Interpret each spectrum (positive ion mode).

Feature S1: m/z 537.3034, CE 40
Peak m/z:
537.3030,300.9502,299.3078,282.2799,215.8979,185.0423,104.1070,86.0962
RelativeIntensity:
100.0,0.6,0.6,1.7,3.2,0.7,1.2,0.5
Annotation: Low-mass fragments fit 104.1070 C5H14NO+, 86.0962 C5H12N+. tR 516 s.

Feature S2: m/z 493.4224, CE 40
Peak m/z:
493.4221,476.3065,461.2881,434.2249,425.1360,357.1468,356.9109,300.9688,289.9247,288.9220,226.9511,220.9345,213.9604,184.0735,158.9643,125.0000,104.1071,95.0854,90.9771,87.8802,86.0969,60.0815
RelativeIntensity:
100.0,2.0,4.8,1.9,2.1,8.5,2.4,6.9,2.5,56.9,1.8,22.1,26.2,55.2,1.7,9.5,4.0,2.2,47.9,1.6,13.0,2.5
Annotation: Low-mass fragments fit 104.1071 C5H14NO+, 86.0969 C5H12N+. The spectrum may be mixed. tR 516 s.

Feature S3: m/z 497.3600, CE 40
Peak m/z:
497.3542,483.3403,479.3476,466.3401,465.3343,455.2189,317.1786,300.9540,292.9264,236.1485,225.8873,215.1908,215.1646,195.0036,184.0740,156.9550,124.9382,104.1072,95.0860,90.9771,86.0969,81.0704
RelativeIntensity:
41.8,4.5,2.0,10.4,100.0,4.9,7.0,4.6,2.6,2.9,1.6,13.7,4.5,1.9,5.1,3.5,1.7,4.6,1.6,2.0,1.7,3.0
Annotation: Ion C30H50NaO4+, likely [M+Na]+ of C30H50O4; structure open. tR 517 s.
Annotated peaks: 465.3343 C29H46NaO3+ loss of CH4O; 215.1646 C12H23O3+

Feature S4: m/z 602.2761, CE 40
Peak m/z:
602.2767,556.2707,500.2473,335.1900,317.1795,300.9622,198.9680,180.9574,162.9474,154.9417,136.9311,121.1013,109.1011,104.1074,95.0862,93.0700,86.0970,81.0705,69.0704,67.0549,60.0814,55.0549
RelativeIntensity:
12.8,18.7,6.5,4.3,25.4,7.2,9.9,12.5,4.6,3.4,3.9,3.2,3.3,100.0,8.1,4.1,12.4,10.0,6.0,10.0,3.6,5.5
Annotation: Neutral losses: CH2O2 to 556.2707. Low-mass fragments fit 104.1074 C5H14NO+, 95.0862 C7H11+, 86.0970 C5H12N+, 81.0705 C6H9+, 69.0704 C5H9+, 67.0549 C5H7+, 55.0549 C4H7+. tR 517 s.

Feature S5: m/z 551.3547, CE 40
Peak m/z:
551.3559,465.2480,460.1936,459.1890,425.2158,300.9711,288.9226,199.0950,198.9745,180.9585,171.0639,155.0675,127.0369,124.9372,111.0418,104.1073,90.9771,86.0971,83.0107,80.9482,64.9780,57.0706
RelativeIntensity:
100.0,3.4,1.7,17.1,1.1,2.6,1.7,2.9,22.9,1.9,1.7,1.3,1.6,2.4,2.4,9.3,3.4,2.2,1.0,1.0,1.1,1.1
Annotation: Tentative composition C29H52NaO8+. tR 517 s.

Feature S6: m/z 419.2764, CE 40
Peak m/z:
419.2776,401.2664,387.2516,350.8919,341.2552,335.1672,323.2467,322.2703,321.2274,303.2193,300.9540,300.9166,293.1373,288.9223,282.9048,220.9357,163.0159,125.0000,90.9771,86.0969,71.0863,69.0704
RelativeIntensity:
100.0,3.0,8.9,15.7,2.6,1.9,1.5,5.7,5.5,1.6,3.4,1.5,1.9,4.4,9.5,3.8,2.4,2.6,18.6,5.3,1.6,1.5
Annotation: Neutral losses: H2O to 401.2664, CH4O to 387.2516. Low-mass fragments fit 86.0969 C5H12N+, 71.0863 C5H11+, 69.0704 C5H9+. tR 517 s.

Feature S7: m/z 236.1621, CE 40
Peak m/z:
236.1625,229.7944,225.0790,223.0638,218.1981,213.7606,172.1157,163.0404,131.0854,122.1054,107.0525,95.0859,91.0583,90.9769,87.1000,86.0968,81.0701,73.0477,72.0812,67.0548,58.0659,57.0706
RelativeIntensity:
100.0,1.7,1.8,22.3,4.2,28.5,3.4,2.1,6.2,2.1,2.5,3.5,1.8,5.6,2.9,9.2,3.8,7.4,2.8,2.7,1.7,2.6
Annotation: Low-mass fragments fit 95.0859 C7H11+, 86.0968 C5H12N+, 81.0701 C6H9+, 72.0812 C4H10N+, 67.0548 C5H7+, 58.0659 C3H8N+, 57.0706 C4H9+. tR 517 s.

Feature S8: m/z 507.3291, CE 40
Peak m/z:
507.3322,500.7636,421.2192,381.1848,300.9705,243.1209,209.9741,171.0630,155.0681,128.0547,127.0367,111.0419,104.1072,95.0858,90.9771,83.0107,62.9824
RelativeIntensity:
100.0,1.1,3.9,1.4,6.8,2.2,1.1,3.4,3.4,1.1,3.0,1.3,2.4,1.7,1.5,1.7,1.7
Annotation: Ion C27H48NaO7+, likely [M+Na]+ of C27H48O7; structure open. The spectrum may be mixed. tR 517 s.
Candidates for C27H48O7 [M+Na]+, with the chance of each: CCCCCCC(C)(C)c1ccc(OCCOCCOCCOCCOCCOCCO)cc1, p=0.48; CCC(C)(C)CC(C)(C)c1ccc(OCCOCCOCCOCCOCCOCCO)cc1 (in silico), p=0.03; other, p=0.49
Annotated peaks: 507.3322 C27H48NaO7+ (precursor); 421.2192 C21H34NaO7+ loss of C6H14; 243.1209 C10H20NaO5+; 171.0630 C6H12NaO4+; 155.0681 C6H12NaO3+; 127.0367 C4H8NaO3+; 111.0419 C4H8NaO2+; 95.0858 C7H11+; 83.0107 C2H4NaO2+

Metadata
Source: Triticum aestivum
Instrument: Thermo Q Exactive HF-X Orbitrap
Strain: Zhoumai 22
Extract: 80% methanol
Material: grain
Method: positive polarity, C18
This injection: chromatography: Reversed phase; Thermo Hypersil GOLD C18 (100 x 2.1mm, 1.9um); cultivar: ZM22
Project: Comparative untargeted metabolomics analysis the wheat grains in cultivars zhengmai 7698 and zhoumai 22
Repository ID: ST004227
